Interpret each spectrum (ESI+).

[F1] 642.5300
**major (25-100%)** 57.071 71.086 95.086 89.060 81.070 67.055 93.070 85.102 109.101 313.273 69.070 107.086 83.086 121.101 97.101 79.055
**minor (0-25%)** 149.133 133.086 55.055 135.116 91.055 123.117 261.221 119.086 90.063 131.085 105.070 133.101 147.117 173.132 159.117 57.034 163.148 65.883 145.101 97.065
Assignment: Fragments with one fitting formula: 159.117 C12H15+, 149.133 C11H17+, 147.117 C11H15+, 133.101 C10H13+, 123.117 C9H15+, 121.101 C9H13+, 119.086 C9H11+, 109.101 C8H13+, 107.086 C8H11+, 105.070 C8H9+, 97.101 C7H13+, 97.065 C6H9O+, 95.086 C7H11+, 93.070 C7H9+, 91.055 C7H7+, 89.060 C4H9O2+, 85.102 C6H13+, 83.086 C6H11+, 81.070 C6H9+, 79.055 C6H7+, 71.086 C5H11+, 69.070 C5H9+, 67.055 C5H7+. No confident formula. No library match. It comes off at 539 s.

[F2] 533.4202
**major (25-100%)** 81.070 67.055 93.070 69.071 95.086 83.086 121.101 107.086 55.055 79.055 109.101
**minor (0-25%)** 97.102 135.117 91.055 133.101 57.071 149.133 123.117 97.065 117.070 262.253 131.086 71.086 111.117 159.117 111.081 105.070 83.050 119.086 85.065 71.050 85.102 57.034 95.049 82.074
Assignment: Fragments with one fitting formula: 149.133 C11H17+, 135.117 C10H15+, 133.101 C10H13+, 131.086 C10H11+, 123.117 C9H15+, 121.101 C9H13+, 119.086 C9H11+, 117.070 C9H9+, 111.117 C8H15+, 111.081 C7H11O+, 109.101 C8H13+, 107.086 C8H11+, 105.070 C8H9+, 97.102 C7H13+, 97.065 C6H9O+, 95.086 C7H11+, 93.070 C7H9+, 91.055 C7H7+, 85.065 C5H9O+, 83.086 C6H11+, 81.070 C6H9+, 79.055 C6H7+, 71.086 C5H11+. No confident formula. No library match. It comes off at 540 s.

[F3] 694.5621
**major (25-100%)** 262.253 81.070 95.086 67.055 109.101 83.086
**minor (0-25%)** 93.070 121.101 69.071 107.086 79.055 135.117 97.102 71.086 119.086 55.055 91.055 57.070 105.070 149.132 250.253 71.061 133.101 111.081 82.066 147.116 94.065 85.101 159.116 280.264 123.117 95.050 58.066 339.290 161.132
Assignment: Fragments with one fitting formula: 135.117 C10H15+, 121.101 C9H13+, 119.086 C9H11+, 111.081 C7H11O+, 109.101 C8H13+, 107.086 C8H11+, 105.070 C8H9+, 97.102 C7H13+, 95.086 C7H11+, 93.070 C7H9+, 91.055 C7H7+, 83.086 C6H11+, 81.070 C6H9+, 79.055 C6H7+, 71.086 C5H11+, 71.061 C3H7N2+, 69.071 C5H9+, 67.055 C5H7+, 57.070 C4H9+, 55.055 C4H7+. No confident formula. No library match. It comes off at 540 s.

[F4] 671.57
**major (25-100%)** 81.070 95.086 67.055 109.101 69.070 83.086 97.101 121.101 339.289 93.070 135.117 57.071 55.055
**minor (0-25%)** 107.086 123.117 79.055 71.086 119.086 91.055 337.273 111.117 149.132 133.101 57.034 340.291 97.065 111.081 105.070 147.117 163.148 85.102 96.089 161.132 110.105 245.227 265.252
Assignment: Fragments with one fitting formula: 163.148 C12H19+, 149.132 C11H17+, 147.117 C11H15+, 135.117 C10H15+, 133.101 C10H13+, 123.117 C9H15+, 121.101 C9H13+, 119.086 C9H11+, 111.117 C8H15+, 111.081 C7H11O+, 109.101 C8H13+, 107.086 C8H11+, 105.070 C8H9+, 97.101 C7H13+, 97.065 C6H9O+, 95.086 C7H11+, 93.070 C7H9+, 91.055 C7H7+, 85.102 C6H13+, 83.086 C6H11+, 81.070 C6H9+, 79.055 C6H7+, 71.086 C5H11+, 69.070 C5H9+, 67.055 C5H7+. No confident formula. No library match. It comes off at 556 s.

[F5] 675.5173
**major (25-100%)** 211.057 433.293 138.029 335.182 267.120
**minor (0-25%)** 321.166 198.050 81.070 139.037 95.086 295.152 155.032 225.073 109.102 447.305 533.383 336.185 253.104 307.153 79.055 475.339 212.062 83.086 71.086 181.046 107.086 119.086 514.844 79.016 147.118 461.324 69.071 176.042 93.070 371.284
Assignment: Fragments with one fitting formula: 109.102 C8H13+, 107.086 C8H11+, 95.086 C7H11+, 83.086 C6H11+, 81.070 C6H9+, 79.055 C6H7+, 71.086 C5H11+. No confident formula. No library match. It comes off at 557 s.

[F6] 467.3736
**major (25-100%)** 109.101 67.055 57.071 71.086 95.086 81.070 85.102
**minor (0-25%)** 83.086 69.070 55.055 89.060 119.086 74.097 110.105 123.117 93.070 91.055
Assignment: Fragments with one fitting formula: 123.117 C9H15+, 119.086 C9H11+, 109.101 C8H13+, 95.086 C7H11+, 93.070 C7H9+, 89.060 C4H9O2+, 85.102 C6H13+, 83.086 C6H11+, 81.070 C6H9+, 74.097 C4H12N+, 71.086 C5H11+, 69.070 C5H9+. No confident formula. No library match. It comes off at 557 s.

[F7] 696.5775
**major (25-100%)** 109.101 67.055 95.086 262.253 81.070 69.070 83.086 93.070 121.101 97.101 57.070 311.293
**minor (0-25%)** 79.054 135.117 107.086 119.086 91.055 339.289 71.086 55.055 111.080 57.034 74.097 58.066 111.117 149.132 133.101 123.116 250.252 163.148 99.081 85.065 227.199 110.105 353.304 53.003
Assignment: Fragments with one fitting formula: 133.101 C10H13+, 121.101 C9H13+, 119.086 C9H11+, 111.117 C8H15+, 111.080 C7H11O+, 109.101 C8H13+, 107.086 C8H11+, 99.081 C6H11O+, 97.101 C7H13+, 95.086 C7H11+, 93.070 C7H9+, 91.055 C7H7+, 85.065 C5H9O+, 83.086 C6H11+, 81.070 C6H9+, 79.054 C6H7+, 74.097 C4H12N+, 71.086 C5H11+, 69.070 C5H9+, 67.055 C5H7+, 58.066 C3H8N+, 57.070 C4H9+, 55.055 C4H7+. No confident formula. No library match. It comes off at 560 s.

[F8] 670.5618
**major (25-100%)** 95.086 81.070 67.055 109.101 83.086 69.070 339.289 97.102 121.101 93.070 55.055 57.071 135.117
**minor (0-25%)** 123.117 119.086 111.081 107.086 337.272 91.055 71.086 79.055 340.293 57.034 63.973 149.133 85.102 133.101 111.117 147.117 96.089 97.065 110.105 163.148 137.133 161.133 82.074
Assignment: Fragments with one fitting formula: 163.148 C12H19+, 161.133 C12H17+, 149.133 C11H17+, 147.117 C11H15+, 137.133 C10H17+, 135.117 C10H15+, 133.101 C10H13+, 123.117 C9H15+, 121.101 C9H13+, 119.086 C9H11+, 111.117 C8H15+, 111.081 C7H11O+, 109.101 C8H13+, 107.086 C8H11+, 97.102 C7H13+, 97.065 C6H9O+, 95.086 C7H11+, 93.070 C7H9+, 91.055 C7H7+, 85.102 C6H13+, 83.086 C6H11+, 81.070 C6H9+, 79.055 C6H7+, 71.086 C5H11+, 69.070 C5H9+, 67.055 C5H7+. No confident formula. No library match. It comes off at 560 s.

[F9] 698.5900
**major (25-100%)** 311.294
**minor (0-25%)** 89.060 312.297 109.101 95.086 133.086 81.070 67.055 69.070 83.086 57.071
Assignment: Fragments with one fitting formula: 133.086 C6H13O3+, 109.101 C8H13+, 95.086 C7H11+, 89.060 C4H9O2+, 81.070 C6H9+, 69.070 C5H9+, 67.055 C5H7+. No confident formula. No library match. It comes off at 561 s.

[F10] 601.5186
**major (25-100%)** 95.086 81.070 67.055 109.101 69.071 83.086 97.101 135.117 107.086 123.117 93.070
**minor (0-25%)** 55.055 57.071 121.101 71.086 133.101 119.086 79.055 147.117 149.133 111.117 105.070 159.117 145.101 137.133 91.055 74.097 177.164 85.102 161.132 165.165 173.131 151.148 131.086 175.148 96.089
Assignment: Fragments with one fitting formula: 159.117 C12H15+, 149.133 C11H17+, 147.117 C11H15+, 145.101 C11H13+, 137.133 C10H17+, 135.117 C10H15+, 123.117 C9H15+, 121.101 C9H13+, 119.086 C9H11+, 111.117 C8H15+, 109.101 C8H13+, 107.086 C8H11+, 105.070 C8H9+, 97.101 C7H13+, 95.086 C7H11+, 93.070 C7H9+, 91.055 C7H7+, 85.102 C6H13+, 83.086 C6H11+, 81.070 C6H9+, 79.055 C6H7+, 67.055 C5H7+. No confident formula. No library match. It comes off at 567 s.

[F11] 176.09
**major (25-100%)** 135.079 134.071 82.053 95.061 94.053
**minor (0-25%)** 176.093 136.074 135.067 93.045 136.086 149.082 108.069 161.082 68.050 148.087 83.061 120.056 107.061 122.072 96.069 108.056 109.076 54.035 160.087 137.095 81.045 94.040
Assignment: Fragments with one fitting formula: 122.072 C6H8N3+, 107.061 C6H7N2+, 95.061 C5H7N2+, 93.045 C5H5N2+, 83.061 C4H7N2+. No confident formula. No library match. It comes off at 569 s.

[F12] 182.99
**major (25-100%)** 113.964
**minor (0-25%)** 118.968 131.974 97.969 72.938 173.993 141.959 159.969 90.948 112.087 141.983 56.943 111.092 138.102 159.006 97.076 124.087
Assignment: Reads as inorganic or metal-containing ion. It comes off at 578 s.

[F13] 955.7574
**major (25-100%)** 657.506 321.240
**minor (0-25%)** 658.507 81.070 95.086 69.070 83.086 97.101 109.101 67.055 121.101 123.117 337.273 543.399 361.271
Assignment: Fragments with one fitting formula: 123.117 C9H15+, 121.101 C9H13+, 109.101 C8H13+, 97.101 C7H13+, 95.086 C7H11+, 83.086 C6H11+, 81.070 C6H9+, 69.070 C5H9+, 67.055 C5H7+. No confident formula. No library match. It comes off at 602 s.

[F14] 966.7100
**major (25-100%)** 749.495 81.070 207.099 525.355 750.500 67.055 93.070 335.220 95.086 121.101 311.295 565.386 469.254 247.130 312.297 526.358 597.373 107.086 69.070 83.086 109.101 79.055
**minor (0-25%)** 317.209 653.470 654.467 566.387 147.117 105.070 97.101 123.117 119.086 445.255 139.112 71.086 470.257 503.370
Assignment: Fragments with one fitting formula: 147.117 C11H15+, 139.112 C9H15O+, 123.117 C9H15+, 121.101 C9H13+, 119.086 C9H11+, 109.101 C8H13+, 107.086 C8H11+, 105.070 C8H9+, 97.101 C7H13+, 95.086 C7H11+, 93.070 C7H9+, 83.086 C6H11+, 81.070 C6H9+, 79.055 C6H7+, 71.086 C5H11+, 69.070 C5H9+. No confident formula. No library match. It comes off at 605 s.

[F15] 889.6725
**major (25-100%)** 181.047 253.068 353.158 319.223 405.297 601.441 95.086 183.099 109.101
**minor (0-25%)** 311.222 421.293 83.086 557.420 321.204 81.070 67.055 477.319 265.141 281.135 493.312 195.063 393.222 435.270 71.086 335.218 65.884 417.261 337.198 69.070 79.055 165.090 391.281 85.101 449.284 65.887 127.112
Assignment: Fragments with one fitting formula: 127.112 C8H15O+, 109.101 C8H13+, 95.086 C7H11+, 85.101 C6H13+, 83.086 C6H11+, 81.070 C6H9+, 79.055 C6H7+, 71.086 C5H11+, 69.070 C5H9+, 67.055 C5H7+. No confident formula. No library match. It comes off at 617 s.

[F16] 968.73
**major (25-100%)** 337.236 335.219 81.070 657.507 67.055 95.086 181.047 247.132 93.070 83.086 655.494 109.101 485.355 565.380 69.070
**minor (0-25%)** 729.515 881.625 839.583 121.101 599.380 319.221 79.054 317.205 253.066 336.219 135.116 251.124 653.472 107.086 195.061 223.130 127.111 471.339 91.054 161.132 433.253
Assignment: Fragments with one fitting formula: 107.086 C8H11+, 95.086 C7H11+, 93.070 C7H9+, 91.054 C7H7+, 83.086 C6H11+, 81.070 C6H9+, 79.054 C6H7+, 69.070 C5H9+. No confident formula. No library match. It comes off at 628 s.

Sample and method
Sample origin: Euphorbiaceae
MS platform: Q-Exactive Plus
Study design: Crude ethyl acetate extracts of many endemic New Caledonian Euphorbiaceae plant specimens were profiled by untargeted LC-MS/MS for biodiversity and natural product discovery. Each run is a different specimen extract.
Preparation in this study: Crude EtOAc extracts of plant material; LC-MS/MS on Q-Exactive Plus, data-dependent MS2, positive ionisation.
Material: plant crude extract
Method: Q-Exactive Plus, ddMS2, positive mode
Extract: ethyl acetate
Setting: New Caledonia
Project: New Caledonian Euphorbiaceae part2
